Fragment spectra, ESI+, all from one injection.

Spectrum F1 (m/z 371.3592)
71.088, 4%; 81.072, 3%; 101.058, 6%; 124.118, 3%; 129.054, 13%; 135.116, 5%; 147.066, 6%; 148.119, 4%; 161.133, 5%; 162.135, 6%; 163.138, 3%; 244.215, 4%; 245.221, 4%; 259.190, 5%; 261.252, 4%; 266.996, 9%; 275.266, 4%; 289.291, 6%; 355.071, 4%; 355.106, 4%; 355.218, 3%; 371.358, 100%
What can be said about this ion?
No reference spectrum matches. Formula: undetermined. Low-mass fragments fit 161.133 C12H17+, 135.116 C10H15+. RT 9.5 min.

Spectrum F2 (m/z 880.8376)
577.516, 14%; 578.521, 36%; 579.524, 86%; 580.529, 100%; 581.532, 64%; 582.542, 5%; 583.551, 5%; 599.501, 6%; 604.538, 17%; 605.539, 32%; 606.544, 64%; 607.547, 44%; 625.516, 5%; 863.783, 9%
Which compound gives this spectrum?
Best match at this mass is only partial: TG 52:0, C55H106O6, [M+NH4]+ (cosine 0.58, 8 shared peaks). Formula: undetermined. RT 10.6 min.

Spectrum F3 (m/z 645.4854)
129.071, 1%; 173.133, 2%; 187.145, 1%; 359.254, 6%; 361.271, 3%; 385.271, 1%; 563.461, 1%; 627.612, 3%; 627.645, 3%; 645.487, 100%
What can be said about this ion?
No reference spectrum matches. Formula: undetermined. Low-mass fragments fit 173.133 C13H17+, 129.071 C10H9+. RT 9.8 min.

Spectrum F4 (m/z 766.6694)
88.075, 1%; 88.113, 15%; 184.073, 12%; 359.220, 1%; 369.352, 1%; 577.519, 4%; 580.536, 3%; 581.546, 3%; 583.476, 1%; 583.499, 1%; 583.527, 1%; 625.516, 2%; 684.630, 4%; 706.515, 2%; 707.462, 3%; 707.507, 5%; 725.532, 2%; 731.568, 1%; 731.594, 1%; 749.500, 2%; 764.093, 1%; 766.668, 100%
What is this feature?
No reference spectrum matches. Formula: undetermined. Low-mass fragments fit 88.113 C5H14N+, 88.075 C4H10NO+. RT 8.8 min.

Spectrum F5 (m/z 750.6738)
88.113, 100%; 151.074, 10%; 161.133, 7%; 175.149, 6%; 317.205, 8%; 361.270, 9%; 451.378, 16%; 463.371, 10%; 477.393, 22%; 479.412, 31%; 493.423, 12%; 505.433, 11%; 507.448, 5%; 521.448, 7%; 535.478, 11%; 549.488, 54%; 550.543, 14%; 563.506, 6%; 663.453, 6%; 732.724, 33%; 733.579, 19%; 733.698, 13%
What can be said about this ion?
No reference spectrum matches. Formula: undetermined. Low-mass fragments fit 161.133 C12H17+, 88.113 C5H14N+. RT 9.5 min.

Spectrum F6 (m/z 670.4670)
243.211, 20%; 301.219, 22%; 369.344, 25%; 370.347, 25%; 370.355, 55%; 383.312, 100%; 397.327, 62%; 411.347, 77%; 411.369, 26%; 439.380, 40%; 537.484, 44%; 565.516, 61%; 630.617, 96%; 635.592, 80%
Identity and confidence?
Ion formula probably C40H64NO7+. This spectrum alone may not be enough to confirm it. RT 8.9 min.

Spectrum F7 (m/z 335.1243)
93.069, 1% (C7H9+); 125.096, 1% (C8H13O+); 149.023, 9% (C8H5O3+); 274.975, 1%; 335.125, 100% (precursor)
Best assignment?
[M+Na]+ of C19H20O4; probably Benzyl butyl phthalate, CCCCOC(=O)c1ccccc1C(=O)OCc1ccccc1 or a near isomer. Likely class: Benzene and substituted derivatives. This ion alone may not settle the call. (p = 0.75). RT 9.2 min.

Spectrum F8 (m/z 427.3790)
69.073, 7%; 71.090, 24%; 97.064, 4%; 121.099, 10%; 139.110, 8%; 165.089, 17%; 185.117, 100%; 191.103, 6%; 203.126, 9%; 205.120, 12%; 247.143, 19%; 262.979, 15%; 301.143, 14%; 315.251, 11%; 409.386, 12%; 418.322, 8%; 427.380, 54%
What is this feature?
Likely formula C26H50O4 ([M+H]+, ion C26H51O4+). RT 9.6 min.

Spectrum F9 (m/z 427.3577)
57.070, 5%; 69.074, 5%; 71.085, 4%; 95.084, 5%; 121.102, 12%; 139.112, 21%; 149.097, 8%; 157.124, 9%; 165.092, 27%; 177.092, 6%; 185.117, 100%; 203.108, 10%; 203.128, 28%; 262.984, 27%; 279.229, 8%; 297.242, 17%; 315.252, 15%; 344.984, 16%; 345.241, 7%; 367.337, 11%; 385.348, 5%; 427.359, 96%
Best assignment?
Ion formula probably C29H47O2+. This spectrum alone may not be enough to confirm it. RT 11.2 min.

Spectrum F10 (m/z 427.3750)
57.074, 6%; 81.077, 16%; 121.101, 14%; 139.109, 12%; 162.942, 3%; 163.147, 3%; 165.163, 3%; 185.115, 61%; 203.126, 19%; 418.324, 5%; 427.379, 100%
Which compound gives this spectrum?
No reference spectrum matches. Formula: undetermined. Low-mass fragments fit 165.163 C12H21+, 121.101 C9H13+. RT 8.9 min.

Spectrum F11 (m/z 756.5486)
125.000, 2% (C2H6O4P+); 184.072, 17% (C5H15NO4P+); 601.509, 1%; 756.548, 100% (precursor)
Best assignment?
Likely formula C42H78NO8P ([M+H]+, ion C42H79NO8P+). (p = 0.82). RT 10.6 min.

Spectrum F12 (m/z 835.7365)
535.474, 42% (C34H63O4+); 536.475, 100%; 537.486, 32% (C34H65O4+); 538.491, 48%; 547.470, 15% (C35H63O4+); 548.475, 16%; 549.487, 26% (C35H65O4+); 550.491, 30%; 555.496, 12% (C34H67O5+); 561.485, 30% (C36H65O4+); 562.490, 64%; 563.500, 35% (C36H67O4+); 564.507, 74%; 573.483, 8%; 575.502, 44% (C37H67O4+); 576.505, 96%; 579.497, 10% (C36H67O5+); 581.510, 9% (C36H69O5+); 589.517, 9% (C38H69O4+); 590.524, 21% (C38H70O4+•); 776.592, 12%; 818.738, 11% (C52H98O6+•)
Which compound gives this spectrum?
Ion formula probably C52H99O7+. (p = 0.54). RT 10.2 min.

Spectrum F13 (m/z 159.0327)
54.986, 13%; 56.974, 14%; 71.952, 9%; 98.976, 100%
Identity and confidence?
Reads as inorganic or metal-containing ion. (p = 0.80). RT 11.4 min.

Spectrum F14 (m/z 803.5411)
184.072, 22% (C9H12O4+•); 185.077, 15% (C7H14NaO4+); 267.293, 6%; 413.263, 100% (C24H38NaO4+); 505.513, 13%; 506.425, 15%; 519.440, 9%; 522.523, 36%; 523.524, 66%; 541.542, 18%; 558.520, 6%; 602.522, 9%; 718.571, 5%; 719.584, 6%; 743.455, 14%; 743.591, 5%; 743.623, 21%; 743.657, 5%; 785.728, 5%; 785.760, 21%; 786.671, 8%; 803.532, 61%
What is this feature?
Ion formula probably C48H76NaO8+. (p = 0.54). RT 9.5 min.

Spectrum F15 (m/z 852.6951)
184.072, 4% (C7H10N3O3+); 264.265, 2% (C16H35NNa+); 505.420, 1%; 507.441, 3%; 530.534, 2% (C33H69N3Na+); 531.440, 1%; 548.548, 1%; 549.480, 1%; 569.456, 1%; 579.528, 1%; 585.489, 1%; 593.514, 1%; 595.473, 1%; 601.506, 2%; 792.541, 1%; 793.613, 5% (C44H87N2NaO6P+ (loss of C3H9N)); 794.616, 1%; 834.766, 11%; 835.683, 1%; 849.686, 2%; 850.019, 2%; 852.694, 100% (precursor)
Identity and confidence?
Ion formula probably C47H96N3NaO6P+. This ion alone may not settle the call. (p = 0.72). RT 9.7 min.

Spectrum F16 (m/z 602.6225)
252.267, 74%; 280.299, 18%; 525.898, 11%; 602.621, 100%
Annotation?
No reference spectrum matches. Ranked ion formulas (unconfirmed): C41H80NO+ 0.63. Under C41H80NO+: main product ions: 280.299 C19H38N+, 252.267 C17H34N+. RT 8.9 min.

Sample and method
Organism or sample type: Homo sapiens
Preparation in this study: Serum lipid extraction.
Sample metadata: material: serum; method: LC-QTOF positive mode; clinical group: secondary progressive multiple sclerosis
Data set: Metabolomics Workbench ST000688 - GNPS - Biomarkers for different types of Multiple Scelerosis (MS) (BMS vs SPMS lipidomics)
Keywords: Metabolomics Workbench, ST000688, MS analysis
